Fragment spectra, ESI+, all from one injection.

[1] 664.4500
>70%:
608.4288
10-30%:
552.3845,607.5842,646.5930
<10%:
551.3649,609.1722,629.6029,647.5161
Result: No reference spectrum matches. Tentative formulas, best first: C32H68NNaO9P+ 0.32. tR 23.5 min.

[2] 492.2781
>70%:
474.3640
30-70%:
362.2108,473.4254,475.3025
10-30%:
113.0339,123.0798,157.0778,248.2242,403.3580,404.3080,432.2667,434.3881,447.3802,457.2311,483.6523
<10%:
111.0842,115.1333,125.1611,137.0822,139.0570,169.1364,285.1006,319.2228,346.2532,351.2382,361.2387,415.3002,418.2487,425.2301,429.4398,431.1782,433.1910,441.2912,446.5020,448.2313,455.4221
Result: Ion formula C23H42NO10+; adduct and structure open. A better scan would help confirm this. tR 7.5 min.

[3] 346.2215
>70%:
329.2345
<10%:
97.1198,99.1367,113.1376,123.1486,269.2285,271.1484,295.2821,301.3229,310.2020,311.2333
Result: Ion formula C17H32NO6+; adduct and structure open. A better scan would help confirm this. Much of the strong signal is not assigned to this ion. tR 6.1 min.

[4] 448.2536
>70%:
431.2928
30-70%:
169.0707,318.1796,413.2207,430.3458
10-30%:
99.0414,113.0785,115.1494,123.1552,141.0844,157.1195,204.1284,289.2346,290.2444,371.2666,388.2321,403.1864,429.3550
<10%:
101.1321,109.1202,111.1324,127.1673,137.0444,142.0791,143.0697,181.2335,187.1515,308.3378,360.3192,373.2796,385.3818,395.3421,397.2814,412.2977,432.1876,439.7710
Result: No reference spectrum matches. No formula scored well. Mass differences fit C2H4O2 to 388.2321. Fragments with one fitting formula: 143.0697 C7H11O3+, 101.1321 C7H17+. tR 12.3 min.

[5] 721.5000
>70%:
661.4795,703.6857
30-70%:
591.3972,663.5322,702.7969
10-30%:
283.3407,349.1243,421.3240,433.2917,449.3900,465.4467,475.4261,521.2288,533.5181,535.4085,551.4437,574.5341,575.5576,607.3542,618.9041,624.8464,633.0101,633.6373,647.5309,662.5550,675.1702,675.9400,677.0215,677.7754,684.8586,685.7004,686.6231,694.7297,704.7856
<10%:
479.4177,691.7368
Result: Best ion formula, uncertain: C38H74O10P+. A better scan would help confirm this. tR 23.8 min.

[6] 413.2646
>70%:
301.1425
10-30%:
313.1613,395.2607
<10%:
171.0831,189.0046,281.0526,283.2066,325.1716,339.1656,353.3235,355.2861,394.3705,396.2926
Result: Ion formula C24H38NaO4+; adduct and structure open. A better scan would help confirm this. tR 25.5 min.

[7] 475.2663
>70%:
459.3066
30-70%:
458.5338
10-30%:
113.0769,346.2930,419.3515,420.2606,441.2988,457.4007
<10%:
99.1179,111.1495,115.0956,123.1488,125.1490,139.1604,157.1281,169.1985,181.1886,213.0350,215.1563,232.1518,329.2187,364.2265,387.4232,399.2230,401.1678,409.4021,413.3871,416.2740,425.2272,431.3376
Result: Best ion formula, uncertain: C25H40NaO7+. A better scan would help confirm this. Much of the strong signal is not assigned to this ion. tR 5.8 min.

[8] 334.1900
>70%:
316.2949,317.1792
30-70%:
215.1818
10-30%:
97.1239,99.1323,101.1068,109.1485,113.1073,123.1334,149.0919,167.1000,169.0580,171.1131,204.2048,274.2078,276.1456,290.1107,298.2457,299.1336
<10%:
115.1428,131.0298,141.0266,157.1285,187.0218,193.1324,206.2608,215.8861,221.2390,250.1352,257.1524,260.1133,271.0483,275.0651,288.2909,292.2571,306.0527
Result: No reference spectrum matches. No formula scored well. Fragments with one fitting formula: 149.0919 C5H13N2O3+, 113.1073 C6H13N2+, 101.1068 C5H13N2+. tR 25.3 min.

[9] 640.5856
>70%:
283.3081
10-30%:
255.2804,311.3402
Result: Ion formula C39H78NO5+; adduct and structure open. A better scan would help confirm this. Much of the strong signal is not assigned to this ion. tR 22.0 min.

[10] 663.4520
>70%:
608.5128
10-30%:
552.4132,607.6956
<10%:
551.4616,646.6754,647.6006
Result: Ion formula C42H64O4P+; adduct and structure open. A better scan would help confirm this. Much of the strong signal is not assigned to this ion. tR 26.9 min.

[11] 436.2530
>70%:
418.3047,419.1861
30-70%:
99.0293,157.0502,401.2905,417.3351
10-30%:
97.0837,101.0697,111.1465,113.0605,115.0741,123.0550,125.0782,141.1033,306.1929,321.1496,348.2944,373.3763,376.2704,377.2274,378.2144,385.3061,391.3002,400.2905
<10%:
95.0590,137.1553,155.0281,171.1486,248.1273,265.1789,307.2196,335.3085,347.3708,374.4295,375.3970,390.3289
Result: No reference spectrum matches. No formula scored well. Fragments with one fitting formula: 171.1486 C9H19N2O+, 157.0502 C8H5N4+, 123.0550 C6H7N2O+. tR 4.8 min.

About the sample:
Mass spectrometer: LTQ Velos ETD
Sample: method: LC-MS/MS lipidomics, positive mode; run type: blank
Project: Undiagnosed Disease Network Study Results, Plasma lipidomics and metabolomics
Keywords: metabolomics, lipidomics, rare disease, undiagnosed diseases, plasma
